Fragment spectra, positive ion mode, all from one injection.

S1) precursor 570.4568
peak_mz=553.4308 rel_int=652 label=C29H61O9+ (loss of NH3)
peak_mz=447.3437 rel_int=317
peak_mz=371.2266 rel_int=1085 label=C16H35O9+
peak_mz=315.2890 rel_int=306
peak_mz=283.1744 rel_int=283
peak_mz=177.1118 rel_int=2149 label=C8H17O4+
peak_mz=133.0858 rel_int=6230 label=C6H13O3+
peak_mz=117.0909 rel_int=571 label=C6H13O2+
peak_mz=111.1168 rel_int=353
peak_mz=99.1169 rel_int=417 label=C7H15+
peak_mz=89.0597 rel_int=9999 label=C4H9O2+
peak_mz=87.0439 rel_int=600 label=C4H7O2+
peak_mz=85.1012 rel_int=2688 label=C6H13+
peak_mz=73.0650 rel_int=417 label=C4H9O+
peak_mz=71.0857 rel_int=3662 label=C5H11+
peak_mz=69.0702 rel_int=436 label=C5H9+
peak_mz=57.0703 rel_int=3591 label=C4H9+
Result: Tentatively CCCCCCCCCCCCCOCCOCCOCCOCCOCCOCCOCCOCCO or a related isomer (C29H60O9, [M+NH4]+). Likely class: Organooxygen compounds. (p = 0.52). Retention 4.9 min.
Structure candidates for C29H60O9 [M+NH4]+, most likely first: 0.41 CCCCCCCCCCCCCOCCOCCOCCOCCOCCOCCOCCOCCO; 0.10 CC(C)CCCCCCCCCCOCCOCCOCCOCCOCCOCCOCCOCCO; 0.49 none of these

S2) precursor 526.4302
peak_mz=509.4041 rel_int=1122 label=C27H57O8+ (loss of NH3)
peak_mz=447.3474 rel_int=456
peak_mz=327.2005 rel_int=1523 label=C14H31O8+
peak_mz=315.2890 rel_int=302
peak_mz=221.1390 rel_int=451
peak_mz=177.1119 rel_int=2027
peak_mz=133.0858 rel_int=7367
peak_mz=113.1324 rel_int=281
peak_mz=111.1167 rel_int=337
peak_mz=99.1169 rel_int=527 label=C7H15+
peak_mz=89.0597 rel_int=9999
peak_mz=87.0441 rel_int=358
peak_mz=85.1012 rel_int=2851 label=C6H13+
peak_mz=83.0856 rel_int=378
peak_mz=73.0650 rel_int=296
peak_mz=71.0858 rel_int=4934 label=C5H11+
peak_mz=69.0702 rel_int=397
peak_mz=57.0703 rel_int=4445 label=C4H9+
Result: Tentatively CCCCCCCCCCCCCOCCOCCOCCOCCOCCOCCOCCO or a related isomer (C27H56O8, [M+NH4]+). (p = 0.69). Retention 4.9 min.
Structure candidates for C27H56O8 [M+NH4]+, most likely first: 0.69 CCCCCCCCCCCCCOCCOCCOCCOCCOCCOCCOCCO; 0.04 CC(C)CCCCCCCCCCOCCOCCOCCOCCOCCOCCOCCO; 0.27 none of these

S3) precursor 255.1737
peak_mz=255.1743 rel_int=894 label=C18H23O+ precursor
peak_mz=239.1479 rel_int=1432
peak_mz=213.1635 rel_int=842 label=C16H21+ (loss of C2H2O)
peak_mz=211.1480 rel_int=3142 label=C16H19+ (loss of C2H4O)
peak_mz=197.1321 rel_int=1105 label=C15H17+ (loss of C3H6O)
peak_mz=196.1244 rel_int=1167 label=C15H16+•
peak_mz=195.1380 rel_int=1257
peak_mz=173.1322 rel_int=1106 label=C13H17+ (loss of C5H6O)
peak_mz=171.1167 rel_int=3371 label=C13H15+ (loss of C5H8O)
peak_mz=135.0803 rel_int=9999 label=C9H11O+
peak_mz=133.0861 rel_int=1432
peak_mz=109.0647 rel_int=6337 label=C7H9O+
peak_mz=107.0856 rel_int=2307 label=C8H11+
peak_mz=93.0696 rel_int=1196 label=C7H9+
peak_mz=89.0597 rel_int=2495
peak_mz=87.0440 rel_int=3855
peak_mz=80.9478 rel_int=1170
peak_mz=79.0545 rel_int=915 label=C6H7+
Result: Ion formula probably C18H23O+. (p = 0.78). Retention 4.9 min.

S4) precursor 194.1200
peak_mz=194.1173 rel_int=9999 label=C11H16NO2+ precursor
peak_mz=136.0473 rel_int=157
peak_mz=135.0439 rel_int=5595 label=C8H7O2+ (loss of C3H9N)
peak_mz=133.0856 rel_int=352
peak_mz=112.9666 rel_int=160
peak_mz=111.9683 rel_int=161
peak_mz=107.0488 rel_int=267 label=C7H7O+ (loss of C4H9NO)
peak_mz=89.0597 rel_int=1925
peak_mz=87.0440 rel_int=214
peak_mz=58.0655 rel_int=1741 label=C3H8N+
Result: Ion C11H16NO2+, likely [M+H]+ of C11H15NO2; structure open. (p = 0.83). Retention 4.9 min.
Structure candidates for C11H15NO2 [M+H]+, most likely first: 0.20 Butyl 4-aminobenzoate, CCCCOC(=O)c1ccc(N)cc1; 0.04 pentyl pyridine-4-carboxylate, CCCCCOC(=O)c1ccncc1; 0.76 none of these

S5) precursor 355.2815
peak_mz=355.2818 rel_int=9999 label=C19H40NaO4+ precursor
peak_mz=309.8985 rel_int=71
peak_mz=308.8987 rel_int=363
peak_mz=283.1735 rel_int=70
peak_mz=177.1119 rel_int=134
peak_mz=133.0858 rel_int=624
peak_mz=95.0851 rel_int=50 label=C7H11+
peak_mz=90.9767 rel_int=51
peak_mz=89.0597 rel_int=1160
peak_mz=82.9449 rel_int=116
peak_mz=80.9481 rel_int=141
peak_mz=73.0286 rel_int=1186 label=C3H5O2+
Result: Ion C19H40NaO4+, likely [M+Na]+ of C19H40O4; structure open. This ion alone may not settle the call. (p = 0.77). Retention 5.0 min.

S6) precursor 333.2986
peak_mz=240.2687 rel_int=674
peak_mz=151.0965 rel_int=5283 label=C6H15O4+
peak_mz=137.0594 rel_int=536
peak_mz=133.0858 rel_int=1693
peak_mz=107.0854 rel_int=442 label=C8H11+
peak_mz=107.0703 rel_int=538 label=C4H11O3+
peak_mz=99.1170 rel_int=228
peak_mz=93.0697 rel_int=555 label=C7H9+
peak_mz=91.0541 rel_int=1662 label=C7H7+
peak_mz=89.0597 rel_int=9999
peak_mz=85.1012 rel_int=4545 label=C6H13+
peak_mz=81.0700 rel_int=247
peak_mz=80.9479 rel_int=745
peak_mz=79.0544 rel_int=231
peak_mz=71.0858 rel_int=7367 label=C5H11+
peak_mz=69.0701 rel_int=265
peak_mz=58.0656 rel_int=659
peak_mz=57.0703 rel_int=7944 label=C4H9+
Result: Tentatively 2-[2-(2-tridecoxyethoxy)ethoxy]ethanol, CCCCCCCCCCCCCOCCOCCOCCO or a related isomer (C19H40O4, [M+H]+). Likely class: Organooxygen compounds. (p = 0.63). Retention 5.0 min.
Structure candidates for C19H40O4 [M+H]+, most likely first: 0.63 2-[2-(2-tridecoxyethoxy)ethoxy]ethanol, CCCCCCCCCCCCCOCCOCCOCCO; 0.04 2-[2-[2-(11-methyldodecoxy)ethoxy]ethoxy]ethanol, CC(C)CCCCCCCCCCOCCOCCOCCO; 0.33 none of these

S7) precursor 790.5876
peak_mz=393.6781 rel_int=288
peak_mz=177.1121 rel_int=2092 label=C8H17O4+
peak_mz=133.0857 rel_int=5014 label=C6H13O3+
peak_mz=131.0694 rel_int=352
peak_mz=117.0913 rel_int=515 label=C6H13O2+
peak_mz=107.0703 rel_int=307
peak_mz=89.0597 rel_int=9999 label=C4H9O2+
peak_mz=87.0441 rel_int=1599 label=C4H7O2+
peak_mz=85.1010 rel_int=1780 label=C6H13+
peak_mz=73.0650 rel_int=531 label=C4H9O+
peak_mz=71.0856 rel_int=2259 label=C5H11+
peak_mz=69.0701 rel_int=417 label=C5H9+
peak_mz=65.8934 rel_int=204
peak_mz=57.0703 rel_int=2470 label=C4H9+
Result: Ion C39H84NO14+, likely [M+NH4]+ of C39H80O14; structure open. Likely class: Organooxygen compounds. (p = 0.89). Retention 5.0 min.
Structure candidates for C39H80O14 [M+NH4]+, most likely first: 0.26 CCCCCCCCCCCCCOCCOCCOCCOCCOCCOCCOCCOCCOCCOCCOCCOCCOCCO; 0.05 CC(C)CCCCCCCCCCOCCOCCOCCOCCOCCOCCOCCOCCOCCOCCOCCOCCOCCO; 0.69 none of these

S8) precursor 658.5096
peak_mz=459.2784 rel_int=545 label=C20H43O11+
peak_mz=447.3480 rel_int=397
peak_mz=183.2111 rel_int=349
peak_mz=177.1122 rel_int=1844 label=C8H17O4+
peak_mz=133.0859 rel_int=6166 label=C6H13O3+
peak_mz=131.0700 rel_int=390
peak_mz=117.0912 rel_int=438 label=C6H13O2+
peak_mz=99.1168 rel_int=341
peak_mz=89.0597 rel_int=9999 label=C4H9O2+
peak_mz=87.0440 rel_int=742 label=C4H7O2+
peak_mz=85.1013 rel_int=1316 label=C6H13+
peak_mz=73.0651 rel_int=398
peak_mz=71.0858 rel_int=2269 label=C5H11+
peak_mz=57.0703 rel_int=2174 label=C4H9+
Result: Tentatively C13-Alcohol-10-ethoxylate, CCCCCCCCCCCCCOCCOCCOCCOCCOCCOCCOCCOCCOCCOCCO or a related isomer (C33H68O11, [M+NH4]+). Likely class: Organooxygen compounds. (p = 0.52). Retention 5.1 min.
Structure candidates for C33H68O11 [M+NH4]+, most likely first: 0.38 C13-Alcohol-10-ethoxylate, CCCCCCCCCCCCCOCCOCCOCCOCCOCCOCCOCCOCCOCCOCCO; 0.04 CC(C)CCCCCCCCCCOCCOCCOCCOCCOCCOCCOCCOCCOCCOCCO; 0.58 none of these

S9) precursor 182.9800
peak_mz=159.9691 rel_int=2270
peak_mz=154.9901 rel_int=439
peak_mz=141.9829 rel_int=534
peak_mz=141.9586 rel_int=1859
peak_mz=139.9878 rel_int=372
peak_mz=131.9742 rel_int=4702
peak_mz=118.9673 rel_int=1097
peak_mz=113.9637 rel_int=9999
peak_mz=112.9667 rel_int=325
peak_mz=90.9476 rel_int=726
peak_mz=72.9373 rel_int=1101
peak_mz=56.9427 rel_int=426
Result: Likely inorganic or metal-containing ion. (p = 0.80). Retention 5.1 min.

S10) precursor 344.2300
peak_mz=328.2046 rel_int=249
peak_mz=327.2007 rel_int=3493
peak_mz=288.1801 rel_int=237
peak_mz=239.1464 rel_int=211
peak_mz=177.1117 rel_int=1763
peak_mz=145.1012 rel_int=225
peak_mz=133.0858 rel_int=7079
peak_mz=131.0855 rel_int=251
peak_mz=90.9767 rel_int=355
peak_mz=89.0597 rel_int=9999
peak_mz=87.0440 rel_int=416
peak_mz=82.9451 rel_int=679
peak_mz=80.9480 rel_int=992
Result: Ion formula probably C22H31O3+. What was isolated is the M+1 isotope of that ion. (p = 0.70). Retention 5.1 min.

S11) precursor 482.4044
peak_mz=465.3785 rel_int=762 label=C25H53O7+ (loss of NH3)
peak_mz=447.3471 rel_int=308
peak_mz=283.1745 rel_int=3291 label=C12H27O7+
peak_mz=239.1486 rel_int=334
peak_mz=195.1226 rel_int=377
peak_mz=183.2107 rel_int=220
peak_mz=177.1121 rel_int=1816
peak_mz=133.0858 rel_int=6020
peak_mz=107.0700 rel_int=204
peak_mz=104.1069 rel_int=1327
peak_mz=99.1168 rel_int=259
peak_mz=89.0597 rel_int=9999
peak_mz=87.0441 rel_int=224
peak_mz=85.1012 rel_int=1504 label=C6H13+
peak_mz=71.0858 rel_int=2304 label=C5H11+
peak_mz=57.0703 rel_int=1991 label=C4H9+
Result: Ion C25H56NO7+, likely [M+NH4]+ of C25H52O7; structure open. Likely class: Organooxygen compounds. (p = 0.88). Retention 5.1 min.
Structure candidates for C25H52O7 [M+NH4]+, most likely first: 0.28 CCCCCCCCCCCCCOCCOCCOCCOCCOCCOCCO; 0.06 CCCCCCCCCCCC(C)OCCOCCOCCOCCOCCOCCO (in silico); 0.66 none of these

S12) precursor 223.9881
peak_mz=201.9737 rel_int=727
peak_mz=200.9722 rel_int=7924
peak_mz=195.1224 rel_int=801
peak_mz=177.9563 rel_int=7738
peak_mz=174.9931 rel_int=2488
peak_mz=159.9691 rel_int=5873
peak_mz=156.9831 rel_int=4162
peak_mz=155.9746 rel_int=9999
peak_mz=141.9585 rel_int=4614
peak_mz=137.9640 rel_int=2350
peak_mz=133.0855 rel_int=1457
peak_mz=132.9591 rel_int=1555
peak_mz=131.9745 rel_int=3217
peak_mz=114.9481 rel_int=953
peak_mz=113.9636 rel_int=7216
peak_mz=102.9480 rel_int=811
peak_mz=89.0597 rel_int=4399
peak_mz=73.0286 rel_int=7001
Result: Likely inorganic or metal-containing ion. (p = 0.80). Retention 5.1 min.

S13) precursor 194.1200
peak_mz=194.1172 rel_int=9999 label=C11H16NO2+ precursor
peak_mz=136.0475 rel_int=222
peak_mz=135.0911 rel_int=187
peak_mz=135.0439 rel_int=5595 label=C8H7O2+ (loss of C3H9N)
peak_mz=133.0858 rel_int=372
peak_mz=112.9665 rel_int=144
peak_mz=107.0492 rel_int=318 label=C7H7O+ (loss of C4H9NO)
peak_mz=89.0597 rel_int=1498
peak_mz=58.0655 rel_int=1799 label=C3H8N+
Result: Ion C11H16NO2+, likely [M+H]+ of C11H15NO2; structure open. (p = 0.83). Retention 5.1 min.
Structure candidates for C11H15NO2 [M+H]+, most likely first: 0.20 Butyl 4-aminobenzoate, CCCCOC(=O)c1ccc(N)cc1; 0.04 pentyl pyridine-4-carboxylate, CCCCCOC(=O)c1ccncc1; 0.76 none of these

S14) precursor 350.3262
peak_mz=333.2998 rel_int=383
peak_mz=152.0998 rel_int=334
peak_mz=151.0965 rel_int=9999 label=C6H15O4+
peak_mz=133.0859 rel_int=1584
peak_mz=107.0701 rel_int=618 label=C4H11O3+
peak_mz=90.0630 rel_int=275
peak_mz=89.0597 rel_int=9198
peak_mz=85.1012 rel_int=1543 label=C6H13+
peak_mz=71.0857 rel_int=2225 label=C5H11+
peak_mz=57.0703 rel_int=2016 label=C4H9+
Result: Tentatively 2-[2-(2-tridecoxyethoxy)ethoxy]ethanol, CCCCCCCCCCCCCOCCOCCOCCO or a related isomer (C19H40O4, [M+NH4]+). (p = 0.59). Retention 5.1 min.
Structure candidates for C19H40O4 [M+NH4]+, most likely first: 0.59 2-[2-(2-tridecoxyethoxy)ethoxy]ethanol, CCCCCCCCCCCCCOCCOCCOCCO; 0.07 2-[2-[2-(11-methyldodecoxy)ethoxy]ethoxy]ethanol, CC(C)CCCCCCCCCCOCCOCCOCCO; 0.34 none of these

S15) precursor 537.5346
peak_mz=537.5377 rel_int=512 label=C34H69N2O2+ precursor
peak_mz=299.3048 rel_int=2232 label=C18H39N2O+
peak_mz=283.2823 rel_int=954
peak_mz=282.2783 rel_int=9999 label=C18H36NO+
peak_mz=281.2945 rel_int=2883 label=C18H37N2+
peak_mz=104.1070 rel_int=370
peak_mz=80.9479 rel_int=279
Result: Tentatively N-[2-(hexadecanoylamino)ethyl]hexadecanamide, CCCCCCCCCCCCCCCC(=O)NCCNC(=O)CCCCCCCCCCCCCCC or a related isomer (C34H68N2O2, [M+H]+). Likely class: Fatty Acyls. (p = 0.68). Retention 5.1 min.
Structure candidates for C34H68N2O2 [M+H]+, most likely first: 0.68 N-[2-(hexadecanoylamino)ethyl]hexadecanamide, CCCCCCCCCCCCCCCC(=O)NCCNC(=O)CCCCCCCCCCCCCCC; 0.32 none of these

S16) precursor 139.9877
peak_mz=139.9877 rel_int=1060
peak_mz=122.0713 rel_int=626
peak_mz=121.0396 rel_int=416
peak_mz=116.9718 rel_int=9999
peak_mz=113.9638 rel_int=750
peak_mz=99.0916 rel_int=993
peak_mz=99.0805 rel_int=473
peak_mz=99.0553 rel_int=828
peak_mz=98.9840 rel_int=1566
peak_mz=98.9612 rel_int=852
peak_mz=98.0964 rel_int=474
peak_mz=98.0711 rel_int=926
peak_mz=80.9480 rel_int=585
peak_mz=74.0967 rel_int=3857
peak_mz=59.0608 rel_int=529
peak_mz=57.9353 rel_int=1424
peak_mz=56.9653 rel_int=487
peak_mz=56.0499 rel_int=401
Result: Probably not a sample metabolite as such: nickel adduct ion, NiC4H6N2+. (p = 0.60). Retention 5.2 min.

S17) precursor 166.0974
peak_mz=166.0973 rel_int=4057 label=C8H12N3O+ precursor
peak_mz=149.0712 rel_int=322
peak_mz=148.0868 rel_int=1028 label=C8H10N3+ (loss of H2O)
peak_mz=142.9672 rel_int=256
peak_mz=125.0904 rel_int=262
peak_mz=125.0820 rel_int=914
peak_mz=125.0709 rel_int=907 label=C6H9N2O+ (loss of C2H3N)
peak_mz=124.0869 rel_int=9999 label=C6H10N3+ (loss of C2H2O)
peak_mz=120.9810 rel_int=229
peak_mz=107.0603 rel_int=557 label=C6H7N2+ (loss of C2H5NO)
peak_mz=102.9703 rel_int=352
peak_mz=87.0440 rel_int=395
peak_mz=84.9597 rel_int=1653
peak_mz=84.0443 rel_int=341
peak_mz=83.0604 rel_int=720 label=C4H7N2+ (loss of C4H5NO)
peak_mz=59.0608 rel_int=208
Result: Ion C8H12N3O+, likely [M+H]+ of C8H11N3O; structure open. (p = 0.86). Retention 5.2 min.
Structure candidates for C8H11N3O [M+H]+, most likely first: 0.08 N-(2,4-diaminophenyl)acetamide, CC(=O)Nc1ccc(N)cc1N; 0.05 CC(=O)Nc1cnc(C)nc1C (in silico); 0.03 N-(2,5-dimethylpyrimidin-4-yl)acetamide, CC(=O)Nc1nc(C)ncc1C (in silico); 0.84 none of these

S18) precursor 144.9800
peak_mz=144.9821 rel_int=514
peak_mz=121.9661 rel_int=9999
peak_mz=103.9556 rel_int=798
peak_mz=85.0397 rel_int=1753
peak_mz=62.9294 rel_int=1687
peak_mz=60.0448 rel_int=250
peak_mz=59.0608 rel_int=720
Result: Likely inorganic or metal-containing ion. A better scan would help confirm this. (p = 0.78). Retention 5.2 min.

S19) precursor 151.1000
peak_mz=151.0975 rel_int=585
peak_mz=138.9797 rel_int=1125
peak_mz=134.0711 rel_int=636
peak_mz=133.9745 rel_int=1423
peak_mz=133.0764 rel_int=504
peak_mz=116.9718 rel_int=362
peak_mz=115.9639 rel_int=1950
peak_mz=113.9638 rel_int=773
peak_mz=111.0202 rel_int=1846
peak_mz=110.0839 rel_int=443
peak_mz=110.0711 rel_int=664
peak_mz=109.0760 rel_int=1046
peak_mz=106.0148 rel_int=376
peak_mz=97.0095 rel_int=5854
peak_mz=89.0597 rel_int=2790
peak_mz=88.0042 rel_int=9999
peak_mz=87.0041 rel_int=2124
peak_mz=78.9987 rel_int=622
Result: Unknown. Retention 5.2 min.

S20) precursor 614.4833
peak_mz=614.4852 rel_int=1113 label=C31H68NO10+ precursor
peak_mz=447.3456 rel_int=370
peak_mz=257.2469 rel_int=353
peak_mz=177.1122 rel_int=511 label=C8H17O4+
peak_mz=147.1012 rel_int=2780 label=C7H15O3+
peak_mz=133.0857 rel_int=1847 label=C6H13O3+
peak_mz=117.0907 rel_int=1075 label=C6H13O2+
peak_mz=103.0752 rel_int=9423 label=C5H11O2+
peak_mz=89.0597 rel_int=6523 label=C4H9O2+
peak_mz=87.0443 rel_int=363
peak_mz=85.1011 rel_int=2634 label=C6H13+
peak_mz=83.0855 rel_int=292
peak_mz=80.9478 rel_int=521
peak_mz=73.0650 rel_int=1219 label=C4H9O+
peak_mz=73.0287 rel_int=295
peak_mz=71.0858 rel_int=4243 label=C5H11+
peak_mz=59.0496 rel_int=9999 label=C3H7O+
peak_mz=57.0703 rel_int=4140 label=C4H9+
Result: Tentatively CCCCCCCCCCCCOCCOCCOCCOCCOCCOCCOCCOCCOCCOC or a related isomer (C31H64O10, [M+NH4]+). Likely class: Organooxygen compounds. (p = 0.53). Retention 5.2 min.
Structure candidates for C31H64O10 [M+NH4]+, most likely first: 0.53 CCCCCCCCCCCCOCCOCCOCCOCCOCCOCCOCCOCCOCCOC; 0.47 none of these

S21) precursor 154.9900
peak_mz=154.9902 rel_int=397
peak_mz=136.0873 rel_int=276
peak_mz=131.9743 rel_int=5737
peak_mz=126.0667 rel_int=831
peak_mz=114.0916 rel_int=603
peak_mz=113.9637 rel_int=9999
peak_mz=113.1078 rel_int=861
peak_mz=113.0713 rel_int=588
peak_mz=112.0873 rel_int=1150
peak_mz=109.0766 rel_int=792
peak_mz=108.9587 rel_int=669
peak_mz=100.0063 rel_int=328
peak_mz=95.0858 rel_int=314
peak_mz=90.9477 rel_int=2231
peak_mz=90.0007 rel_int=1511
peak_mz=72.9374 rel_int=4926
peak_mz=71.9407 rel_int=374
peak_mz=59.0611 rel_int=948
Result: Probably not a sample metabolite as such: iron adduct ion, FeC4H7N2O+. (p = 0.94). Retention 5.3 min.

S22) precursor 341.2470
peak_mz=294.9987 rel_int=774
peak_mz=133.0861 rel_int=1232
peak_mz=131.0703 rel_int=1444
peak_mz=119.9616 rel_int=700
peak_mz=119.0858 rel_int=946 label=C9H11+
peak_mz=99.0251 rel_int=808
peak_mz=90.9648 rel_int=766
peak_mz=89.0601 rel_int=1301
peak_mz=87.0440 rel_int=9999 label=C4H7O2+
peak_mz=80.9478 rel_int=3425
peak_mz=73.0285 rel_int=1361 label=C3H5O2+
peak_mz=59.0495 rel_int=613 label=C3H7O+
peak_mz=57.8890 rel_int=601
Result: Ion formula probably C23H33O2+. (p = 0.63). Retention 5.3 min.
Structure candidates for C23H32O2 [M+H]+, most likely first: 0.10 Medrogestone, CC(=O)C1(C)CCC2C3C=C(C)C4=CC(=O)CCC4(C)C3CCC21C; 0.90 none of these

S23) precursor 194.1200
peak_mz=194.1173 rel_int=9999 label=C11H16NO2+ precursor
peak_mz=136.0476 rel_int=147
peak_mz=135.0440 rel_int=5483 label=C8H7O2+ (loss of C3H9N)
peak_mz=133.0860 rel_int=292
peak_mz=107.0490 rel_int=229 label=C7H7O+ (loss of C4H9NO)
peak_mz=89.0597 rel_int=1515
peak_mz=87.0439 rel_int=204
peak_mz=58.0655 rel_int=1922 label=C3H8N+
Result: Ion C11H16NO2+, likely [M+H]+ of C11H15NO2; structure open. (p = 0.83). Retention 5.3 min.
Structure candidates for C11H15NO2 [M+H]+, most likely first: 0.20 Butyl 4-aminobenzoate, CCCCOC(=O)c1ccc(N)cc1; 0.04 pentyl pyridine-4-carboxylate, CCCCCOC(=O)c1ccncc1; 0.76 none of these

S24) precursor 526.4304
peak_mz=526.4283 rel_int=1670 label=C27H60NO8+ precursor
peak_mz=447.3490 rel_int=483
peak_mz=341.2183 rel_int=644 label=C15H33O8+
peak_mz=301.2735 rel_int=496
peak_mz=177.1132 rel_int=597
peak_mz=147.1013 rel_int=3667 label=C7H15O3+
peak_mz=133.0858 rel_int=2654
peak_mz=117.0909 rel_int=502 label=C6H13O2+
peak_mz=103.0753 rel_int=9999 label=C5H11O2+
peak_mz=97.1011 rel_int=588 label=C7H13+
peak_mz=89.0597 rel_int=7558
peak_mz=85.1012 rel_int=3108 label=C6H13+
peak_mz=80.9480 rel_int=1642
peak_mz=73.0650 rel_int=496 label=C4H9O+
peak_mz=71.0857 rel_int=3244 label=C5H11+
peak_mz=69.0700 rel_int=701 label=C5H9+
peak_mz=59.0496 rel_int=8534 label=C3H7O+
peak_mz=57.0703 rel_int=4541 label=C4H9+
Result: Tentatively CCCCCCCCCCCCOCCOCCOCCOCCOCCOCCOCCOC or a related isomer (C27H56O8, [M+NH4]+). Likely class: Organooxygen compounds. (p = 0.64). Retention 5.3 min.
Structure candidates for C27H56O8 [M+NH4]+, most likely first: 0.64 CCCCCCCCCCCCOCCOCCOCCOCCOCCOCCOCCOC; 0.03 CCCCCCCCCCCCOCC(C)OCCOCCOCCOCCOCCOCCO; 0.33 none of these

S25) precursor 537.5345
peak_mz=537.5351 rel_int=575 label=C34H69N2O2+ precursor
peak_mz=299.3051 rel_int=2129 label=C18H39N2O+
peak_mz=283.2823 rel_int=879
peak_mz=282.2783 rel_int=9999 label=C18H36NO+
peak_mz=281.2945 rel_int=2981 label=C18H37N2+
peak_mz=104.1069 rel_int=217
Result: Tentatively N-[2-(hexadecanoylamino)ethyl]hexadecanamide, CCCCCCCCCCCCCCCC(=O)NCCNC(=O)CCCCCCCCCCCCCCC or a related isomer (C34H68N2O2, [M+H]+). Likely class: Fatty Acyls. (p = 0.68). Retention 5.3 min.
Structure candidates for C34H68N2O2 [M+H]+, most likely first: 0.68 N-[2-(hexadecanoylamino)ethyl]hexadecanamide, CCCCCCCCCCCCCCCC(=O)NCCNC(=O)CCCCCCCCCCCCCCC; 0.32 none of these

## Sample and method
Source given for the study: environmental samples
Acquired on: Q Exactive
Preparation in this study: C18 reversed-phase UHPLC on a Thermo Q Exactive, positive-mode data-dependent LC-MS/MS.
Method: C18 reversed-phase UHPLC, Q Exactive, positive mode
Title: EMP 500 Metabolomics
Tags: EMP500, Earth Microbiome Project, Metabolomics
